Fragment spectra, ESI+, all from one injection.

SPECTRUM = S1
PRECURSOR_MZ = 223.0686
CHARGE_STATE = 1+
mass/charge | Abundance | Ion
120.081 | 202 | C8H10N+
122.054 | 38 | 
135.044 | 143 | C8H7O2+ loss of H5N2NaO2
136.076 | 87 | C8H10NO+ loss of H2NNaO3
149.023 | 48 | C8H5O3+ loss of H7N2NaO
163.087 | 39 | 
165.054 | 38 | 
166.086 | 58 | 
181.085 | 58 | 
223.069 | 999 | C8H12N2NaO4+ (precursor)
Annotation: Ion C8H12N2NaO4+, likely [M+Na]+ of C8H12N2O4; structure open. This ion alone may not settle the call. RT = 0.7 min

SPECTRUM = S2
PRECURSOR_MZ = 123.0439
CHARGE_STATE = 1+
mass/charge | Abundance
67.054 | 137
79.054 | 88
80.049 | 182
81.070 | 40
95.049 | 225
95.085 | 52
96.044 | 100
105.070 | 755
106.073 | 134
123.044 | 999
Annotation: Tentative composition C7H7O2+. RT = 0.7 min

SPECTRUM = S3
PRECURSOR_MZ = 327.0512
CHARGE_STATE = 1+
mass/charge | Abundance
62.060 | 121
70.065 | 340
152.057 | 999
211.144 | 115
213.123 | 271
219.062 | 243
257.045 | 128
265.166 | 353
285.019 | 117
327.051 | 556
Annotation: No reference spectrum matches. No formula scored well. Fragments with one fitting formula: 70.065 C4H8N+, 62.060 C2H8NO+. RT = 0.7 min

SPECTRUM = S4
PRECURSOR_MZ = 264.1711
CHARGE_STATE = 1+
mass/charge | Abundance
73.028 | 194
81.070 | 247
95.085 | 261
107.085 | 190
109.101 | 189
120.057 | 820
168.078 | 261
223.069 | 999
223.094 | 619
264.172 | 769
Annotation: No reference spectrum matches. No formula scored well. Fragments with one fitting formula: 109.101 C8H13+, 107.085 C8H11+, 95.085 C7H11+, 81.070 C6H9+, 73.028 C3H5O2+. RT = 0.7 min

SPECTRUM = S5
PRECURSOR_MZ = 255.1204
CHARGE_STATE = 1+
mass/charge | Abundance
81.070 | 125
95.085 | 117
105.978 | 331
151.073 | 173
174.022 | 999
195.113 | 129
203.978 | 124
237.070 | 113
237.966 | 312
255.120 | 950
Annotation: Tentative composition C11H20NaO5+. This ion alone may not settle the call. RT = 0.7 min

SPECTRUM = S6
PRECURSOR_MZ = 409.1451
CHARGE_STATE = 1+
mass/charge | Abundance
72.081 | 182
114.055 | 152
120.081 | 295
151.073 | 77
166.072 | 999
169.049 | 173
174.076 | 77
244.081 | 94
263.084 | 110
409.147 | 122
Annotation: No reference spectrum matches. Tentative formulas, best first: C16H29N2O6S2+, score 0.10. Fragments with one fitting formula: 174.076 C7H12NO4+, 169.049 C8H9O4+, 166.072 C6H8N5O+, 120.081 C8H10N+, 114.055 C5H8NO2+, 72.081 C4H10N+. RT = 0.7 min

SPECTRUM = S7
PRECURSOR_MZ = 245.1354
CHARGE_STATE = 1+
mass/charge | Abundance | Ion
139.073 | 47 | 
151.072 | 489 | 
163.072 | 84 | C6H7N6+ loss of C2H10O3
165.088 | 999 | C6H9N6+ loss of C2H8O3
166.093 | 25 | 
181.083 | 79 | C6H9N6O+ loss of C2H8O2
183.099 | 64 | C6H11N6O+ loss of C2H6O2
195.099 | 652 | C7H11N6O+ loss of CH6O2
213.109 | 52 | C7H13N6O2+ loss of CH4O
227.125 | 193 | C8H15N6O2+ loss of H2O
Annotation: Ion C8H17N6O3+, likely [M+H]+ of C8H16N6O3; structure open. RT = 0.7 min.
Ranked candidates for C8H16N6O3 [M+H]+: COCNc1nc(NCO)nc(NCOC)n1 0.30 | COCN(COC)c1nc(N)nc(NCO)n1 0.18 | other 0.52

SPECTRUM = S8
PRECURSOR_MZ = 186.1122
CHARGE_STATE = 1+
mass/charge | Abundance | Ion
57.070 | 420 | C4H9+
70.065 | 999 | C4H8N+
81.070 | 342 | C6H9+
85.028 | 223 | C4H5O2+
102.055 | 369 | C4H8NO2+ loss of C5H8O
102.091 | 410 | C5H12NO+ loss of C4H4O2
116.070 | 342 | C5H10NO2+ loss of C4H6O
121.101 | 244 | 
140.070 | 706 | C7H10NO2+ loss of C2H6O
167.997 | 291 | 
Annotation: Ion C9H16NO3+, likely [M+H]+ of C9H15NO3; structure open. RT = 0.7 min

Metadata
Acquired on: Q Exactive
Method: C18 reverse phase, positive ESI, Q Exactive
Run type: pooled QC
Data set: Chemical and Genetic Fungal Diversity
MassIVE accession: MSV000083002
